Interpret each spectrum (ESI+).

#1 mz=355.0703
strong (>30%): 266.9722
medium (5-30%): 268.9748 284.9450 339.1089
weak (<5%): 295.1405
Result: Reads as siloxane background ion. A better scan would help confirm this. RT = 15.7 min

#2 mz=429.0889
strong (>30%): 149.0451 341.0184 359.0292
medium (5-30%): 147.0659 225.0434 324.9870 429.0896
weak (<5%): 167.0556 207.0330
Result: Reads as siloxane background ion. RT = 15.8 min

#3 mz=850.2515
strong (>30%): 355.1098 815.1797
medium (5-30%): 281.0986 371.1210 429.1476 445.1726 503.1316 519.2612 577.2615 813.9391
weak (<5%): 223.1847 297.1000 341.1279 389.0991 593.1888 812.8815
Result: Reads as siloxane background ion. A better scan would help confirm this. RT = 15.8 min

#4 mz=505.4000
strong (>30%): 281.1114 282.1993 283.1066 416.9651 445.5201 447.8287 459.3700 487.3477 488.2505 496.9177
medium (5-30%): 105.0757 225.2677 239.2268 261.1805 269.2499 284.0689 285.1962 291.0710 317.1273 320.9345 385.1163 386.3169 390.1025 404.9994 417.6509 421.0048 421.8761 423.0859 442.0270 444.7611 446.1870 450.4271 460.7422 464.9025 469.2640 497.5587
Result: Best ion formula, uncertain: C30H53N2O4+. A better scan would help confirm this. Some main peaks are unassigned, so the spectrum may be mixed. RT = 15.8 min

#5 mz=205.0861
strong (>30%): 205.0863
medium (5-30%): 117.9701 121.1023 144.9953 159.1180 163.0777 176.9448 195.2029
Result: Best ion formula, uncertain: C12H13O3+. A better scan would help confirm this. RT = 15.9 min

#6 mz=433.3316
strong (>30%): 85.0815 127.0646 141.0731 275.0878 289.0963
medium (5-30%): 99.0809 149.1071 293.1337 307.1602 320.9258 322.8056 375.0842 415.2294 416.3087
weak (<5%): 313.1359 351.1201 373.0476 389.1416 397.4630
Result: Best ion formula, uncertain: C27H45O4+. A better scan would help confirm this. Some main peaks are unassigned, so the spectrum may be mixed. RT = 16.0 min

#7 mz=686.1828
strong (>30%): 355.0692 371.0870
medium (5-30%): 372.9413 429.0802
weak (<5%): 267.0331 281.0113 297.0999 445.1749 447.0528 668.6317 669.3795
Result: Reads as siloxane background ion. A better scan would help confirm this. RT = 16.1 min

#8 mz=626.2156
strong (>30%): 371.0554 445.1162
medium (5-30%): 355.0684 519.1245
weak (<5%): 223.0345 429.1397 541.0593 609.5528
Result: Reads as siloxane background ion. A better scan would help confirm this. RT = 16.1 min

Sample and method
Mass spectrometer: LTQ Velos ETD
Study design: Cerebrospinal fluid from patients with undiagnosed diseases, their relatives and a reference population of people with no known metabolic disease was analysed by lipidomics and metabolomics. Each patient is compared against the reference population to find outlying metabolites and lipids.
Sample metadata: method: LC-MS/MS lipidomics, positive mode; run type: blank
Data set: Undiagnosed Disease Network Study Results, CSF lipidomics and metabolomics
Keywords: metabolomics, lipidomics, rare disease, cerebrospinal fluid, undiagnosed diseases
